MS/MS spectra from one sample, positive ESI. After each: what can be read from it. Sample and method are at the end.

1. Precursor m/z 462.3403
462.3420 100 C24H48NO7+ precursor
104.1067 38 C5H14NO+
132.1017 11 C6H14NO2+
86.0961 1
Call: Tentatively LDGCC 14:0, CCCCCCCCCCCCCC(=O)OCC(O)COC(OCC[N+](C)(C)C)C(=O)[O-] or a related isomer (C24H47NO7, [M+H]+). Elutes at 947 s.
Structure candidates for C24H47NO7 [M+H]+, most likely first: LDGCC 14:0, CCCCCCCCCCCCCC(=O)OCC(O)COC(OCC[N+](C)(C)C)C(=O)[O-] 0.51 | not listed 0.49

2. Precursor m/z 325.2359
233.1895 100 C16H25O+ (C3H8O3 lost)
135.1165 74 C10H15+
215.1789 58 C16H23+
205.1946 44 C15H25+
149.1322 39 C11H17+
121.1008 28 C9H13+
123.1165 18 C9H15+
159.1164 16 C12H15+
325.2380 15 C19H33O4+ precursor
173.1321 14 C13H17+
109.1008 13 C8H13+
95.0851 13 C7H11+
147.1165 12 C11H15+
93.0695 12 C7H9+
81.0695 12 C6H9+
107.0852 12 C8H11+
133.1008 11 C10H13+
137.1322 10 C10H17+
145.1009 9 C11H13+
99.0800 7 C6H11O+
79.0539 6 C6H7+
131.0853 6 C10H11+
Call: Probably MG 16:3, C19H32O4, as [M+H]+. Elutes at 963 s.

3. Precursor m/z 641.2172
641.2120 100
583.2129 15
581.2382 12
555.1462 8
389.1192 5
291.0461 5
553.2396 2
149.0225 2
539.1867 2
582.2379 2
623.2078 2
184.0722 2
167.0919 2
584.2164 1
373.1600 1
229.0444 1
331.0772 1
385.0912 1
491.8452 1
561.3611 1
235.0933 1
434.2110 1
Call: Precursor loses H2O to 623.2078. Low-mass fragments fit 167.0919 C7H11N4O+, 149.0225 C8H5O3+. Elutes at 929 s.

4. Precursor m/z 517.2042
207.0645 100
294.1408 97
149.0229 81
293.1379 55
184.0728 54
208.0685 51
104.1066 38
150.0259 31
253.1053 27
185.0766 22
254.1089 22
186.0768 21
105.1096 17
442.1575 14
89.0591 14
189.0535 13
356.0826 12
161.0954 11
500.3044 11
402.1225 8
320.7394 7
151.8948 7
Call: Low-mass fragments fit 104.1066 C5H14NO+, 89.0591 C4H9O2+. Elutes at 955 s.

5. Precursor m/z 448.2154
69.0331 100 C4H5O+
155.0699 93 C8H11O3+
173.0803 10 C8H13O4+
87.0437 7 C4H7O2+
259.1165 7 C12H19O6+
241.1065 6 C12H17O5+
345.1529 2
Call: [M+NH4]+ of C20H30O10; best candidate, uncertain: CC1CC(=O)OC(C)CC(=O)OC(C)CC(=O)OC(C)CC(=O)OC(C)CC(=O)O1. Class: Carboxylic acids and derivatives. Elutes at 937 s.
Structure candidates for C20H30O10 [M+NH4]+, most likely first: CC1CC(=O)OC(C)CC(=O)OC(C)CC(=O)OC(C)CC(=O)OC(C)CC(=O)O1 0.51 | not listed 0.49

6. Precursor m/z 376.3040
135.1164 100 C10H15+
151.0961 55 C6H15O4+
153.1272 37 C10H17O+
95.0850 30 C7H11+
191.1789 27 C14H23+
209.1901 20
109.1008 18 C8H13+
121.1009 18 C9H13+
107.0852 16 C8H11+
149.1322 15 C11H17+
343.1426 15
89.0593 12
97.0645 11 C6H9O+
133.0856 10
340.2274 7
358.7318 6
371.1352 6
125.0962 6 C8H13O+
282.1070 5
148.8990 5
64.0197 5
325.1356 5
Call: C20H42NO5+; most likely C20H38O5 as [M+NH4]+. No structure assigned. Elutes at 964 s.

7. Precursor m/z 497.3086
109.1008 100 C8H13+
193.1578 35 C13H21O+
151.1116 25 C10H15O+
205.1222 20 C13H17O2+
155.0698 16 C8H11O3+
237.1842 15 C15H25O2+
135.1164 15 C10H15+
107.0847 15 C8H11+
127.0754 15 C7H11O2+
95.0488 14 C6H7O+
123.1166 14 C9H15+
145.1010 13 C11H13+
109.0647 12 C7H9O+
93.0697 11 C7H9+
219.1744 11 C15H23O+
121.1010 11 C9H13+
81.0697 10 C6H9+
177.1638 10 C13H21+
153.1270 10 C10H17O+
221.1172 10 C13H17O3+
159.1172 10 C12H15+
135.0799 10 C9H11O+
Call: C27H45O8+; most likely C27H44O8 as [M+H]+. No structure assigned. Elutes at 960 s.

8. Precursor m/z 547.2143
207.0647 100 C11H11O4+
149.0230 64 C8H5O3+
323.1482 47 C17H23O6+
355.0804 30 C19H15O7+
329.1628 30
311.1524 10
471.1634 9 C25H27O9+ (C3H8O2 lost)
189.0543 9 C11H9O3+
247.0960 6 C14H15O4+
265.1066 5 C14H17O5+
413.1223 4
59.0488 2
373.0909 2
352.1791 2
Call: Best ion formula, uncertain: C28H35O11+. Elutes at 933 s.

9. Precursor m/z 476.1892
235.0957 100 C13H15O4+
401.1229 67 C21H21O8+ (C3H9NO lost)
149.0230 58 C8H5O3+
458.2286 58
322.2381 47
112.1125 39
383.1158 34
441.1573 32
293.1406 27 C19H19NO2+•
207.0654 25 C11H11O4+
195.0568 15
376.9370 15
286.6883 14
143.8667 13
101.9182 13
55.9972 12
61.8946 12
Call: Best ion formula, uncertain: C24H30NO9+. The call may need more than this one scan. Elutes at 917 s.

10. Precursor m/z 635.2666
295.1170 100 C15H19O6+
149.0230 69 C8H5O3+
323.1481 64 C17H23O6+
207.0647 54 C11H11O4+
193.0492 37 C10H9O4+
255.0847 27 C12H15O6+
189.0543 26 C11H9O3+
443.1326 24 C23H23O9+
385.0910 20 C20H17O8+
341.0646 15 C18H13O7+
355.0807 11 C19H15O7+
247.0961 10 C14H15O4+
233.0802 8 C13H13O4+
265.1064 7 C14H17O5+
519.1416 7
403.1411 7
255.0482 6
457.1480 6 C24H25O9+
353.1563 5
117.0541 5 C5H9O3+
309.1326 5 C16H21O6+
403.0910 4
Call: Best ion formula, uncertain: C32H43O13+. This ion alone may not settle the call. Elutes at 941 s.

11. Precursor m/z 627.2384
627.2390 100 C31H40NaO12+ precursor
375.1404 26 C18H24NaO7+
277.0670 13 C12H14NaO6+
373.1617 3 C19H26NaO6+
541.1645 3
403.1718 2 C20H28NaO7+
149.0229 1 C8H5O3+
305.0987 1 C14H18NaO6+
511.1570 1
323.1494 1
193.0490 1
519.8138 1
569.1913 1
539.1884 1
Call: C31H40NaO12+; most likely C31H40O12 as [M+Na]+. No structure assigned. Elutes at 959 s.

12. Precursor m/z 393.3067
335.3027 100 C19H40N2NaO+ (C2H2O2 lost)
393.3082 94 C21H42N2NaO3+ precursor
290.2449 89 C17H33NNaO+
126.0523 53 C4H9NNaO2+
268.2631 17 C17H34NO+
Call: [M+Na]+ of C21H42N2O3; probably Myristamidopropyl betaine, CCCCCCCCCCCCCC(=O)NCCC[N+](C)(C)CC(=O)[O-] or a near isomer. Class: Carboxylic acids and derivatives. Elutes at 938 s.
Structure candidates for C21H42N2O3 [M+Na]+, most likely first: Myristamidopropyl betaine, CCCCCCCCCCCCCC(=O)NCCC[N+](C)(C)CC(=O)[O-] 0.74 | not listed 0.26

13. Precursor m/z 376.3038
135.1166 100 C10H15+
151.0961 54 C6H15O4+
153.1272 33 C10H17O+
191.1789 29 C14H23+
95.0852 23 C7H11+
121.1009 21 C9H13+
109.1008 18 C8H13+
89.0593 17
209.1898 12
149.1325 12 C11H17+
107.0854 9 C8H11+
83.0851 9 C6H11+
133.0857 8
93.0700 5 C7H9+
97.0649 4 C6H9O+
125.0963 4 C8H13O+
155.9244 2
326.7354 2
107.0702 2
162.0002 2
91.9627 2
Call: C20H42NO5+; most likely C20H38O5 as [M+NH4]+. No structure assigned. Elutes at 952 s.

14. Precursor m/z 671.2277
671.2280 100 C32H40NaO14+ precursor
599.2073 59 C29H36NaO12+ (C3H4O2 lost)
403.1711 47 C20H28NaO7+
555.1451 31 C26H28NaO12+
291.0464 20 C12H12NaO7+
389.1193 16 C18H22NaO8+
541.1652 16 C26H30NaO11+
305.0984 15 C14H18NaO6+
483.1238 12 C23H24NaO10+
613.2234 10 C30H38NaO12+ (C2H2O2 lost)
149.0230 5 C8H5O3+
193.0490 5 C10H9O4+
600.2118 5
404.1743 4
556.1441 3
378.1260 3
390.1235 2
508.3414 2
157.0492 2
497.1394 2
207.0649 2
217.0851 2
Call: C32H40NaO14+; most likely C32H40O14 as [M+Na]+. No structure assigned. Elutes at 930 s.

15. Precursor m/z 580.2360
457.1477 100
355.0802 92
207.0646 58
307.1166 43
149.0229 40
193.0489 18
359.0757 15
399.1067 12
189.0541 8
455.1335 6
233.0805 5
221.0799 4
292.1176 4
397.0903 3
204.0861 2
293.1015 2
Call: Best ion formula, uncertain: C28H38NO12+. Much of the strong signal is not assigned to this ion. Elutes at 969 s.

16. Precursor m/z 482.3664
157.1219 100 C9H17O2+
57.0332 52 C3H5O+
115.0750 50 C6H11O2+
99.0800 40 C6H11O+
59.0488 24 C3H7O+
117.0906 19 C6H13O2+
101.0956 13 C6H13O+
81.0695 10 C6H9+
215.1638 7 C12H23O3+
175.1325 6 C9H19O3+
97.0644 5 C6H9O+
159.1376 4 C9H19O2+
87.0435 3
Call: C24H52NO8+; most likely C24H48O8 as [M+NH4]+. No structure assigned. Class: Organooxygen compounds. Elutes at 968 s.
Structure candidates for C24H48O8 [M+NH4]+, most likely first: C=CCOCC(C)OCC(C)OCC(C)OCC(C)OCC(C)OCC(C)OCC(C)O (in silico) 0.22 | not listed 0.78

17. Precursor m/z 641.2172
641.2179 100 C31H38NaO13+ precursor
525.1351 37 C25H26NaO11+
541.1664 10 C26H30NaO11+
569.1981 8 C28H34NaO11+ (C3H4O2 lost)
375.1416 4 C20H23O7+
277.0672 3 C12H14NaO6+
581.2358 2
425.0852 2 C22H17O9+
387.1419 2 C21H23O7+
149.0237 1 C8H5O3+
293.1384 1
305.0998 1
193.0499 1
376.1469 1
526.1376 1
394.1594 1
81.0700 1
290.1815 1
198.9467 1
Call: C31H38NaO13+; most likely C31H38O13 as [M+Na]+. No structure assigned. Elutes at 954 s.

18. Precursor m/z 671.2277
671.2288 100 C32H40NaO14+ precursor
599.2083 55 C29H36NaO12+ (C3H4O2 lost)
403.1715 39 C20H28NaO7+
555.1454 31 C26H28NaO12+
389.1195 25 C18H22NaO8+
305.0985 19 C14H18NaO6+
291.0467 16 C12H12NaO7+
541.1658 12 C26H30NaO11+
483.1250 10 C23H24NaO10+
613.2242 8 C30H38NaO12+ (C2H2O2 lost)
149.0226 5 C8H5O3+
193.0496 5 C10H9O4+
378.1240 4
425.0837 2 C20H18NaO9+
207.0652 2
267.1133 2
497.1404 2
157.0494 2
450.1823 2
323.1504 2
217.0846 2
69.0698 2
Call: C32H40NaO14+; most likely C32H40O14 as [M+Na]+. No structure assigned. Elutes at 932 s.

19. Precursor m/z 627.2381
627.2397 100 C31H40NaO12+ precursor
375.1404 24 C18H24NaO7+
277.0677 19 C12H14NaO6+
373.1613 5 C19H26NaO6+
541.1660 3 C26H30NaO11+ (C5H10O lost)
305.0994 2 C14H18NaO6+
403.1743 2 C22H27O7+
149.0238 1 C8H5O3+
511.1583 1
275.0905 1
193.0499 1
207.0650 1
342.9108 1
Call: C31H40NaO12+; most likely C31H40O12 as [M+Na]+. No structure assigned. Elutes at 957 s.

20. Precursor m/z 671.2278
671.2291 100 C32H40NaO14+ precursor
403.1716 53 C20H28NaO7+
555.1458 42 C26H28NaO12+
389.1196 41 C18H22NaO8+
305.0985 29 C14H18NaO6+
291.0469 18 C12H12NaO7+
613.2248 9
599.1701 4 C28H32NaO13+ (C4H8O lost)
497.1407 4 C24H26NaO10+
149.0232 3 C8H5O3+
305.0636 2
392.1411 2
193.0480 2
556.1528 2
404.1744 2
569.1981 2
385.1960 1
207.0648 1
390.1248 1
331.0743 1
139.0713 1
306.0961 1
Call: C32H40NaO14+; most likely C32H40O14 as [M+Na]+. No structure assigned. Class: Carboxylic acids and derivatives. Elutes at 944 s.

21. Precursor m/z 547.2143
207.0647 100 C11H11O4+
149.0230 68 C8H5O3+
323.1481 44 C17H23O6+
355.0803 28 C19H15O7+
189.0541 11 C11H9O3+
471.1639 10 C25H27O9+ (C3H8O2 lost)
247.0959 7 C14H15O4+
265.1065 4 C14H17O5+
413.1232 3
547.2175 3 C28H35O11+ precursor
373.0913 2
Call: Best ion formula, uncertain: C28H35O11+. Elutes at 920 s.

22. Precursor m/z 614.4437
115.0750 100 C6H11O2+
117.0906 72 C6H13O2+
59.0488 64 C3H7O+
175.1326 18 C9H19O3+
97.0644 16 C6H9O+
305.0627 9
306.0662 7
404.1386 7
307.1169 6
516.3678 6
99.0800 6 C6H11O+
149.0231 6 C8H5O3+
207.0650 5 C11H11O4+
233.1739 4 C12H25O4+
57.0332 4
403.1357 4
173.1176 3
293.1393 3
235.0969 3
135.1012 2
365.1631 2
157.0490 2
Call: C30H64NO11+; most likely C30H60O11 as [M+NH4]+. No structure assigned. Class: Organooxygen compounds. Elutes at 945 s.

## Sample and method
Source given for the study: environmental samples
Instrument: LTQ Orbitrap Elite
Sample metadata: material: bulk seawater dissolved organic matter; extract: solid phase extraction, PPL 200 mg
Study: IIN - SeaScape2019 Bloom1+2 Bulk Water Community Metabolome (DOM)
Keywords: Exometabolome, DOM, non-targeted Metabolomics, Ocean Community Metabolome
